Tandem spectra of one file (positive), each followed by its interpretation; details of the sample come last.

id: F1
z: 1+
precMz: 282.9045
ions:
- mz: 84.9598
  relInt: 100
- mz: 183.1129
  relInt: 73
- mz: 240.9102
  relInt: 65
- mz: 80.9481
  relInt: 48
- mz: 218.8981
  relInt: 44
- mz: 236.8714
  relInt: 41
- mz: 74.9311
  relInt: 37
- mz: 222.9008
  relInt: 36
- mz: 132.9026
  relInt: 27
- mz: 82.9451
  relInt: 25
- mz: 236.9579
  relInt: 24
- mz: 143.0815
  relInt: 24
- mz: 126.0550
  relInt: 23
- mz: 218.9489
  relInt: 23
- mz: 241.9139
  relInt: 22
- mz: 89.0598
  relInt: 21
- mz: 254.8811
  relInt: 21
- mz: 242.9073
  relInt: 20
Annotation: Ion formula probably C8H5KO3PS2+. Much of the strong signal is not assigned to this ion. Retention 15 s.

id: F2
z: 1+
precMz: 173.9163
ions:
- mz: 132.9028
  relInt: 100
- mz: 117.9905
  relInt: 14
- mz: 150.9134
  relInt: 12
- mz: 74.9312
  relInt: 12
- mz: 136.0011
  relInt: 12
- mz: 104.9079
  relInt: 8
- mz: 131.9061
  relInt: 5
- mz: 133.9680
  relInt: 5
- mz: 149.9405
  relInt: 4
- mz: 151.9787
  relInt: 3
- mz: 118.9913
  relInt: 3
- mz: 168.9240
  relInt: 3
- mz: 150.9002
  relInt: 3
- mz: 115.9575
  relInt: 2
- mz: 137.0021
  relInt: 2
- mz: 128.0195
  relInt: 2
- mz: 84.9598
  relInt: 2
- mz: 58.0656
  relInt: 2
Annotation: Reads as inorganic or metal-containing ion. Estimated probability 0.80. Retention 16 s.

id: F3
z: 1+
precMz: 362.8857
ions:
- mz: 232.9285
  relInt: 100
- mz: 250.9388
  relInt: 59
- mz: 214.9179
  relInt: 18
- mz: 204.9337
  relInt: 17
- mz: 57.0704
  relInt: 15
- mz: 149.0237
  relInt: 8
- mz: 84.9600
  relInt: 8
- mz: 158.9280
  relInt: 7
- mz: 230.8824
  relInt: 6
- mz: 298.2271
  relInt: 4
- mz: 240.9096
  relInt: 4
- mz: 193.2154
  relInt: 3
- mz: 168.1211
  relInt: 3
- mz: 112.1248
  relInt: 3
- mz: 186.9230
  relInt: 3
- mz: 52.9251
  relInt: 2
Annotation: Reads as inorganic or metal-containing ion. Estimated probability 0.80. Retention 20 s.

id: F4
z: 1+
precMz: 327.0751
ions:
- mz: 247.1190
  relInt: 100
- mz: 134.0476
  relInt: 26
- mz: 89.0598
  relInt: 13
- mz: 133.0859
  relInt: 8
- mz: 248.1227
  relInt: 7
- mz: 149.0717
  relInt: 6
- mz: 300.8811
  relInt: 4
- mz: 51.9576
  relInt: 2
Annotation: Ion formula probably C12H15N4O5S+. Estimated probability 0.68. Retention 86 s.
Peak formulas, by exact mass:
247.1190 C12H15N4O2+
149.0717 C8H9N2O+
134.0476 C7H6N2O+•
89.0598 C4H9O2+

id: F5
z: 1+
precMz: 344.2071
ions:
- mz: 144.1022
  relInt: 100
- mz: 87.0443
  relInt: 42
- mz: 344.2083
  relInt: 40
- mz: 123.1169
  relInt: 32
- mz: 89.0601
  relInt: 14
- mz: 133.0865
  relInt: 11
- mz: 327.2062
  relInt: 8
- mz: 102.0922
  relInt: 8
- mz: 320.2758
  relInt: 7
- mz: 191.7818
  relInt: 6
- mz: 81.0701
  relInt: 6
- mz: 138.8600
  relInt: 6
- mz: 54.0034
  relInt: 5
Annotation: Ion formula probably C17H30NO6+. Estimated probability 0.50. Retention 90 s.
Peak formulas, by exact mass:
344.2083 C17H30NO6+ (precursor)
144.1022 C7H14NO2+
133.0865 C6H13O3+
123.1169 C9H15+
102.0922 C5H12NO+
89.0601 C4H9O2+
87.0443 C4H7O2+
81.0701 C6H9+
Possible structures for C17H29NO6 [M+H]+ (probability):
0.13 CC(=O)OCCN1C(C)(C)CC(OC(=O)CCC(=O)O)CC1(C)C (in silico)
0.87 none of these

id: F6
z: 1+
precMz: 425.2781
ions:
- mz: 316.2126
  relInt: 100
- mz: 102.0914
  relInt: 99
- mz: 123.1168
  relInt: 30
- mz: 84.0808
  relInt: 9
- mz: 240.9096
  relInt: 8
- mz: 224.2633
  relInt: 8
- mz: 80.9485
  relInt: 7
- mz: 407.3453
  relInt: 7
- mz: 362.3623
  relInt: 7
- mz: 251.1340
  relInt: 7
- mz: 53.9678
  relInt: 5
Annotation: Low-mass fragments fit 123.1168 C9H15+, 84.0808 C5H10N+. Retention 99 s.

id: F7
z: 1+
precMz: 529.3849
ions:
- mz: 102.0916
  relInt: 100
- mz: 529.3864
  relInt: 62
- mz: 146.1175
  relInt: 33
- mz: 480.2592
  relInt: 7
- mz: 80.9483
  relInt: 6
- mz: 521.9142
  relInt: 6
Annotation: Ion formula probably C28H53N2O7+. Estimated probability 0.89. Retention 104 s.
Peak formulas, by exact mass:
529.3864 C28H53N2O7+ (precursor)
146.1175 C7H16NO2+
102.0916 C5H12NO+
Possible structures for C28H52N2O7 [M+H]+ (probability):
0.13 CCOCCNCC(=O)C(CCC(=O)O)NC(=O)CCCCCCCCCCCCCCCCC(=O)O
0.04 CCC1OC(=O)C(C)C(=O)C(C)C(C)C(C)(OC)CC(C)C(=NCOCCN(C)C)C(C)C(O)C1(C)O
0.83 none of these

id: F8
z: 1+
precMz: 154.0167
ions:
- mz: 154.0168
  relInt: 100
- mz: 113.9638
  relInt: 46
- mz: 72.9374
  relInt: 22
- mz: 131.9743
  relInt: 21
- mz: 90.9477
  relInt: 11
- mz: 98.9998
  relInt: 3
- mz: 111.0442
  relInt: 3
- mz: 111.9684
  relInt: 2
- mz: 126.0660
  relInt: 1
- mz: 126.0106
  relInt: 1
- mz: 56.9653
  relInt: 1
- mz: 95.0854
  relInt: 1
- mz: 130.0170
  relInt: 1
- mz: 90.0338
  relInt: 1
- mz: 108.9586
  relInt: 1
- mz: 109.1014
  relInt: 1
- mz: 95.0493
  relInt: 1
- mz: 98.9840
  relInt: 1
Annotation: Reads as inorganic or metal-containing ion. Estimated probability 0.80. Retention 144 s.

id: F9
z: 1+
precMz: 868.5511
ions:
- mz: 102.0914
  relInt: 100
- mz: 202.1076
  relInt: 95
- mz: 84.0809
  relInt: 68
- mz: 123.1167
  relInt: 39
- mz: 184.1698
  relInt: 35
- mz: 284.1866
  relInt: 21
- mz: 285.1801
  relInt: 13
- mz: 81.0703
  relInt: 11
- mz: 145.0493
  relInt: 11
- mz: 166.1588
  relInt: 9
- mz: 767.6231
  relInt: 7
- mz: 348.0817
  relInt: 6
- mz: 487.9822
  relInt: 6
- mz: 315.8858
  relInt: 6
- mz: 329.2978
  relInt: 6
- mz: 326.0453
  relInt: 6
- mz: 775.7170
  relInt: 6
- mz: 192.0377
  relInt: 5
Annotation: Low-mass fragments fit 166.1588 C11H20N+, 123.1167 C9H15+, 84.0809 C5H10N+, 81.0703 C6H9+. Commonly read as 84.0809 (lysine or pipecolate immonium), though other structures fit. Retention 158 s.

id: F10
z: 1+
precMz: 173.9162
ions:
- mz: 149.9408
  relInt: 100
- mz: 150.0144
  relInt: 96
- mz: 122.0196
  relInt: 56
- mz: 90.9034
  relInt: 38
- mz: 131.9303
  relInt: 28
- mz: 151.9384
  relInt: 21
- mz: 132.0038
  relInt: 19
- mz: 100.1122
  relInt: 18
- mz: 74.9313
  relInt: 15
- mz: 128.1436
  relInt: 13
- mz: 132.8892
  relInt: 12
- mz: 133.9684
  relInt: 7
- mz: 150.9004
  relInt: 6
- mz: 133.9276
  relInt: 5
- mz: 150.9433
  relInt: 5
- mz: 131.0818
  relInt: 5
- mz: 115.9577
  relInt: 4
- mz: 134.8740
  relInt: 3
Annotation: Reads as inorganic or metal-containing ion. Estimated probability 0.80. Retention 239 s.

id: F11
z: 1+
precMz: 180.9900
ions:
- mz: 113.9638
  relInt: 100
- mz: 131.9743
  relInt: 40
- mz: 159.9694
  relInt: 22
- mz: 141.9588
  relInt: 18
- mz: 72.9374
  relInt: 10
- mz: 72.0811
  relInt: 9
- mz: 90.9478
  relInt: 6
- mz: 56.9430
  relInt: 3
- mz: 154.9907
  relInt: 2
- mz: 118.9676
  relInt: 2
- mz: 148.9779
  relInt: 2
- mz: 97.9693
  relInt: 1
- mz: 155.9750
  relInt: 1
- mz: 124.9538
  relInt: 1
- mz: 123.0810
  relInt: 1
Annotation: Reads as inorganic or metal-containing ion. Estimated probability 0.80. Retention 250 s.

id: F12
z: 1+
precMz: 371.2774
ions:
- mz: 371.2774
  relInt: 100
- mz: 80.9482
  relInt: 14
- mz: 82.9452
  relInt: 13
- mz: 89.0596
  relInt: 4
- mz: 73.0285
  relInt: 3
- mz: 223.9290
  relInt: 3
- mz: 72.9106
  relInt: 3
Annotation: Ion formula C19H40NaO5+; adduct and structure open. This ion alone may not settle the call. Retention 281 s.

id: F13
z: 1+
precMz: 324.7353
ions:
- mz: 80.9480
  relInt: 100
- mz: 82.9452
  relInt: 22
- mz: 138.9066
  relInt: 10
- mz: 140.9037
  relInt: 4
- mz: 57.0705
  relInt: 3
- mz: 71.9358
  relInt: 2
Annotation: Reads as inorganic or metal-containing ion. Estimated probability 0.80. Retention 295 s.

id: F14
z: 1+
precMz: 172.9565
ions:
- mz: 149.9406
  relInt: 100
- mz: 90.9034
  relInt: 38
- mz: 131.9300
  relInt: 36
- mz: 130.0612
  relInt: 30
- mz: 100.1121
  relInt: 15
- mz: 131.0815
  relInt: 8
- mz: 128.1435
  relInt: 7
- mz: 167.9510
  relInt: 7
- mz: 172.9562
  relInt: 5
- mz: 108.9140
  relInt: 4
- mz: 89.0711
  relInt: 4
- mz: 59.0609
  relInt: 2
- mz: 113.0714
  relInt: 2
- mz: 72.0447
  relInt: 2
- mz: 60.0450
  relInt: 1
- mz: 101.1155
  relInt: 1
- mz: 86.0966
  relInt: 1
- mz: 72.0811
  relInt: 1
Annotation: Reads as inorganic or metal-containing ion. Estimated probability 0.80. Retention 316 s.

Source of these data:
Acquired on: Q Exactive
Run type: blank
Method: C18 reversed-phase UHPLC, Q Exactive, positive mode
Dataset: EMP 500 Metabolomics
MassIVE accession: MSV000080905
